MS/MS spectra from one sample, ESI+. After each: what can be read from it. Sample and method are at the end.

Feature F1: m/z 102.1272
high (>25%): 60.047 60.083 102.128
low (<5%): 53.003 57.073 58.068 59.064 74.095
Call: Ion formula probably C6H16N+. RT 331 s.

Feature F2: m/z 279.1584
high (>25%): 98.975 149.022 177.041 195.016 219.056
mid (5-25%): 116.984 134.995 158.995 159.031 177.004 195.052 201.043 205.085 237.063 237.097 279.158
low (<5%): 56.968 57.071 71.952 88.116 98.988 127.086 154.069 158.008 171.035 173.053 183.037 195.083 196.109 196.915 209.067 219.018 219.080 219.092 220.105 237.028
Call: Ion C16H23O4+, likely [M+H]+ of C16H22O4; structure open. Some main peaks are unassigned, so the spectrum may be mixed. RT 331 s.

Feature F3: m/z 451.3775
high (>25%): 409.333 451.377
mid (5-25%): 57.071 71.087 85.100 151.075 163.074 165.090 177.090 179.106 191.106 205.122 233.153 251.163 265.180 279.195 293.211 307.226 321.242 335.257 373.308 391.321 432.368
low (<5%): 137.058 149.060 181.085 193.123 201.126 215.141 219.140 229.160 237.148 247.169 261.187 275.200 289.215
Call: By mass alone: 85.100 C6H13+. Tentative formulas, best first: C28H51O4+ (86% of fragment height). RT 334 s.

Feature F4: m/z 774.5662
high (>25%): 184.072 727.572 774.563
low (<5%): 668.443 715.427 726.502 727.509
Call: Ion formula probably C42H81NO9P+. RT 334 s.

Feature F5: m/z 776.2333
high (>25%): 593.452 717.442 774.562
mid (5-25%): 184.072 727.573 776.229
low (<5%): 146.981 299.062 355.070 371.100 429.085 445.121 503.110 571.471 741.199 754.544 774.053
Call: Reads as siloxane background ion. A better scan would help confirm this. (p = 0.93). RT 334 s.

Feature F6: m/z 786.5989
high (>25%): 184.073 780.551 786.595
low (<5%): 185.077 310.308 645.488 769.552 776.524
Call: Ion formula probably C44H85NO8P+. A better scan would help confirm this. Some main peaks are unassigned, so the spectrum may be mixed. RT 335 s.

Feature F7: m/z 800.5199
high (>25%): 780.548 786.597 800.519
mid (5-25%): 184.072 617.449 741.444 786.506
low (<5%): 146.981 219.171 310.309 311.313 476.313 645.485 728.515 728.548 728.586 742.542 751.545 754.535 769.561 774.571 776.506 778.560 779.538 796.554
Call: Ion formula probably C44H76NNaO8P+. A better scan would help confirm this. RT 335 s.

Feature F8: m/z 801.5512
high (>25%): 219.174 [C15H23O+] 784.526 [C48H70N3O6+ loss of NH3] 801.551 [C48H73N4O6+ precursor]
low (<5%): 184.074 203.143 220.142 728.463 [C44H62N3O6+ loss of C4H11N] 754.538 798.987
Call: [M+NH4]+ of C48H69N3O6; best candidate, uncertain: Irganox 3114, CC(C)(C)c1cc(Cn2c(=O)n(Cc3cc(C(C)(C)C)c(O)c(C(C)(C)C)c3)c(=O)n(Cc3cc(C(C)(C)C)c(O)c(C(C)(C)C)c3)c2=O)cc(C(C)(C)C)c1O. Class: Benzene and substituted derivatives. (p = 0.66). RT 337 s.
Ranked candidates for C48H69N3O6 [M+NH4]+: Irganox 3114, CC(C)(C)c1cc(Cn2c(=O)n(Cc3cc(C(C)(C)C)c(O)c(C(C)(C)C)c3)c(=O)n(Cc3cc(C(C)(C)C)c(O)c(C(C)(C)C)c3)c2=O)cc(C(C)(C)C)c1O (0.66); not listed (0.34)

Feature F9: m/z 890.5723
high (>25%): 613.518 [C40H69O4+] 643.468 [C36H68O7P+] 767.460 826.535
mid (5-25%): 808.583 890.574 [C46H85NO13P+ precursor]
low (<5%): 184.072 327.289 621.487 823.895 828.488 873.542
Call: Ion formula probably C46H85NO13P+. A better scan would help confirm this. (p = 0.78). RT 338 s.

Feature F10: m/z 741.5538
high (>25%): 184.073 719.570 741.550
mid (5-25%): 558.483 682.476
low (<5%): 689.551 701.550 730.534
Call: Ion formula probably C39H79N2NaO7P+. Some main peaks are unassigned, so the spectrum may be mixed. RT 339 s.

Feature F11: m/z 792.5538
high (>25%): 792.552 [C45H79NO8P+ precursor]
mid (5-25%): 184.072 [C5H15NO4P+] 339.288 [C21H39O3+] 682.476 [C38H69NO7P+] 719.569 741.549
low (<5%): 558.484 569.454 609.423 701.560 730.536 733.423 734.549 739.523 752.522 [C42H75NO8P+ loss of C3H4] 757.535 775.539 790.012
Call: Ion formula probably C45H79NO8P+. (p = 0.71). RT 339 s.

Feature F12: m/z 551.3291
high (>25%): 439.201 [C26H32O4P+] 495.263 [C30H40O4P+ loss of C4H8] 551.327 [C34H48O4P+ precursor]
mid (5-25%): 327.078 [C18H16O4P+] 383.139 [C22H24O4P+]
low (<5%): 184.074 251.050 441.404 459.381 508.401 549.613
Call: [M+H]+ of C34H47O4P; best candidate, uncertain: bis(2,4-ditert-butylphenyl) phenyl phosphate, CC(C)(C)c1ccc(OP(=O)(Oc2ccccc2)Oc2ccc(C(C)(C)C)cc2C(C)(C)C)c(C(C)(C)C)c1. Class: Organic phosphoric acids and derivatives. (p = 0.55). RT 341 s.
Ranked candidates for C34H47O4P [M+H]+: bis(2,4-ditert-butylphenyl) phenyl phosphate, CC(C)(C)c1ccc(OP(=O)(Oc2ccccc2)Oc2ccc(C(C)(C)C)cc2C(C)(C)C)c(C(C)(C)C)c1 (0.55); not listed (0.45)

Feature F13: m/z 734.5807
high (>25%): 554.513 [C34H68NO4+] 572.524 [C34H70NO5+] 734.574 [C40H80NO10+ precursor]
mid (5-25%): 184.073 282.278 [C18H36NO+] 536.503 [C34H66NO3+] 731.541
low (<5%): 185.076 264.268 272.257 300.289 518.491 716.563
Call: Ion C40H80NO10+, likely [M+H]+ of C40H79NO10; structure open. A better scan would help confirm this. (p = 0.81). RT 342 s.

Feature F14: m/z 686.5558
high (>25%): 250.252 [C17H32N+] 506.492 [C33H64NO2+] 668.545 [C39H74NO7+ loss of H2O] 686.558 [C39H76NO8+ precursor]
mid (5-25%): 268.261 [C17H34NO+] 488.483 [C33H62NO+] 524.502 [C33H66NO3+]
low (<5%): 184.072 238.252 256.263 264.267 369.347 476.484 490.495
Call: A weak lead: HexCer 33:1;O2, C39H75NO8, [M+H]+. (p = 0.57). RT 352 s.

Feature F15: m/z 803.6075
high (>25%): 184.072 [C5H15NO4P+] 803.604 [C47H84N2O6P+ precursor]
low (<5%): 124.999 219.173 220.177 250.252 506.493 620.473 668.544 [C46H70NO2+] 686.557 744.464 757.561 758.559 782.557 785.593 801.020
Call: A weak lead: SM 42:7;O2, C47H83N2O6P, [M+H]+. (p = 0.64). RT 352 s.

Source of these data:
Source: Mus musculus
Sample metadata: material: plasma; treatment: maternal control diet plus BPA; time: 10 months
Dataset: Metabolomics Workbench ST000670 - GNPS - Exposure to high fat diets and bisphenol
